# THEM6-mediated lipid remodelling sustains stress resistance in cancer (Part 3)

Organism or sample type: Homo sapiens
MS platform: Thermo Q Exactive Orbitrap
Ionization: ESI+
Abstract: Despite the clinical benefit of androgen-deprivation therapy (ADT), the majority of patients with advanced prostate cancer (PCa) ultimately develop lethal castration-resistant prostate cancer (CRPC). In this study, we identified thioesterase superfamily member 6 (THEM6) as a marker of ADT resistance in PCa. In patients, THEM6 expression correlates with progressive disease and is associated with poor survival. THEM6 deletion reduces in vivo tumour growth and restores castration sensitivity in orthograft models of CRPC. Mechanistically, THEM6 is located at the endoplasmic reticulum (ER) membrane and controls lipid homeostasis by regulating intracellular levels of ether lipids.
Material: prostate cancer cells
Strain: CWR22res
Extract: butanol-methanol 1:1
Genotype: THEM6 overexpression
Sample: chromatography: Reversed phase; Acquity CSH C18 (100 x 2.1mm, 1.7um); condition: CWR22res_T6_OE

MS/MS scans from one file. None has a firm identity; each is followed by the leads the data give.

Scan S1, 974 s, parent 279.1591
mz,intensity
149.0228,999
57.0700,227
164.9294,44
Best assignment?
Tentatively Dibutyl phthalate, CCCCOC(=O)c1ccccc1C(=O)OCCCC or a related isomer (C16H22O4, [M+H]+). Likely class: Benzene and substituted derivatives.
Peak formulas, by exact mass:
57.0700 C4H9+
149.0228 C8H5O3+
Candidates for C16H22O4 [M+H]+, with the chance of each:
Dibutyl phthalate, CCCCOC(=O)c1ccccc1C(=O)OCCCC (0.55)
Diisobutyl phthalate, CC(C)COC(=O)c1ccccc1C(=O)OCC(C)C (0.11)
not listed (0.34)

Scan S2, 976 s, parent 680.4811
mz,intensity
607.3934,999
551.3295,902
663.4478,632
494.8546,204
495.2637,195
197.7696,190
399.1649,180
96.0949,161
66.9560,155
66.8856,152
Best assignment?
Best ion formula, uncertain: C42H67NO4P+. A better scan would help confirm this.

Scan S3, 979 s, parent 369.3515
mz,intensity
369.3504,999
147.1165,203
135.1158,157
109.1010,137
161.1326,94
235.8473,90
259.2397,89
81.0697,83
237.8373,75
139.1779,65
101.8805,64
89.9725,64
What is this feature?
Best ion formula, uncertain: C27H45+.
Peak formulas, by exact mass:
81.0697 C6H9+
109.1010 C8H13+
135.1158 C10H15+
147.1165 C11H15+
161.1326 C12H17+
369.3504 C27H45+ (precursor)

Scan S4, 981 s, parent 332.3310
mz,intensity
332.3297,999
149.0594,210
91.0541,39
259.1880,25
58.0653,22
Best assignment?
The ion is C23H42N+.

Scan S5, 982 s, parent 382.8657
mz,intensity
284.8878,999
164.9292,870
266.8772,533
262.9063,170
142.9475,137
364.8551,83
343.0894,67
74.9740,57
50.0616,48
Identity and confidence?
Reads as inorganic or metal-containing ion.

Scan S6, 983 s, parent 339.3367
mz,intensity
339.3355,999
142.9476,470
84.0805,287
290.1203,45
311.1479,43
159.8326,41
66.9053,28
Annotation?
Best ion formula, uncertain: C21H43N2O+. This ion alone may not settle the call.

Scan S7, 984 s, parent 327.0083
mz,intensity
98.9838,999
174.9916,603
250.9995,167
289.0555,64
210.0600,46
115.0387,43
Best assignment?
Best ion formula, uncertain: C9H19Cl3O4P+.
Candidates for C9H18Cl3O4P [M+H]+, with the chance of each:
Tris(2-chloropropyl) phosphate, CC(Cl)COP(=O)(OCC(C)Cl)OCC(C)Cl (0.39)
Tris(1-chloro-2-propyl)phosphate, CC(CCl)OP(=O)(OC(C)CCl)OC(C)CCl (0.17)
bis(1-chloropropan-2-yl) 2-chloropropyl phosphate, CC(Cl)COP(=O)(OC(C)CCl)OC(C)CCl (0.06)
1-chloropropan-2-yl bis(2-chloropropyl) phosphate, CC(Cl)COP(=O)(OCC(C)Cl)OC(C)CCl (0.04)
Tris(3-chloropropyl) phosphate, O=P(OCCCCl)(OCCCCl)OCCCCl (0.04)
not listed (0.30)

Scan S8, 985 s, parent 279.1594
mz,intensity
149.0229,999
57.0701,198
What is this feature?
Tentatively Dibutyl phthalate, CCCCOC(=O)c1ccccc1C(=O)OCCCC or a related isomer (C16H22O4, [M+H]+). Likely class: Benzene and substituted derivatives.
Peak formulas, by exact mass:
57.0701 C4H9+
149.0229 C8H5O3+
Candidates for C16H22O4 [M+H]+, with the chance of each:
Dibutyl phthalate, CCCCOC(=O)c1ccccc1C(=O)OCCCC (0.55)
Diisobutyl phthalate, CC(C)COC(=O)c1ccccc1C(=O)OCC(C)C (0.11)
not listed (0.34)

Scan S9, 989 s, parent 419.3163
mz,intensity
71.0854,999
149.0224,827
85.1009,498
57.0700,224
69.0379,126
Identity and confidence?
Ranked ion formulas (unconfirmed): C26H43O4+ (90% of fragment height). Top candidate: [M+H]+ of C26H42O4. Assuming C26H43O4+: peaks explained: 149.0224 C8H5O3+, 85.1009 C6H13+, 71.0854 C5H11+, 57.0700 C4H9+. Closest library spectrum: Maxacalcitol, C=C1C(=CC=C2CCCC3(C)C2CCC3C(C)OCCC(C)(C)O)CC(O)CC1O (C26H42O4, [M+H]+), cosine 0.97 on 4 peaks; too weak to name it.

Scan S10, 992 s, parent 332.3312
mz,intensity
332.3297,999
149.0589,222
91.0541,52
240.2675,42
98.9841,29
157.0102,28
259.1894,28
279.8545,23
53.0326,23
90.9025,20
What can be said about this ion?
The ion is C23H42N+.

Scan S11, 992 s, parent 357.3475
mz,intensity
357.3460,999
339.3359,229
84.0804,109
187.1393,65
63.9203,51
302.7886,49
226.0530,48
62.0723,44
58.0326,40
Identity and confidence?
Best ion formula, uncertain: C21H45N2O2+.
Peak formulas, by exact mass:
84.0804 C5H10N+
339.3359 C21H43N2O+
357.3460 C21H45N2O2+ (precursor)

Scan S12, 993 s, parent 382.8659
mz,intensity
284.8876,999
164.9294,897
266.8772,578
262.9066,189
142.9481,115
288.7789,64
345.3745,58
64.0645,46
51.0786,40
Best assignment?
Reads as inorganic or metal-containing ion.

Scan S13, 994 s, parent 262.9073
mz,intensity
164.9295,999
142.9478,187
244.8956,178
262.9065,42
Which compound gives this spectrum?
Reads as inorganic or metal-containing ion.

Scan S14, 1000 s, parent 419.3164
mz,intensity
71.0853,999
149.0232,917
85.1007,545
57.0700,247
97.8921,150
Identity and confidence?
Ranked ion formulas (unconfirmed): C26H43O4+ (89% of fragment height). Top candidate: [M+H]+ of C26H42O4. Assuming C26H43O4+: assigned ions: 149.0232 C8H5O3+, 85.1007 C6H13+, 71.0853 C5H11+, 57.0700 C4H9+. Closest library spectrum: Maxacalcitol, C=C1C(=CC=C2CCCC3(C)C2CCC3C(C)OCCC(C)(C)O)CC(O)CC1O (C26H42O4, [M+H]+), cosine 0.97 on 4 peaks; too weak to name it.

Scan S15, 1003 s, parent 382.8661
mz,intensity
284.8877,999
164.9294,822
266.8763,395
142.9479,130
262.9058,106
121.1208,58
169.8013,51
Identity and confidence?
Reads as inorganic or metal-containing ion.
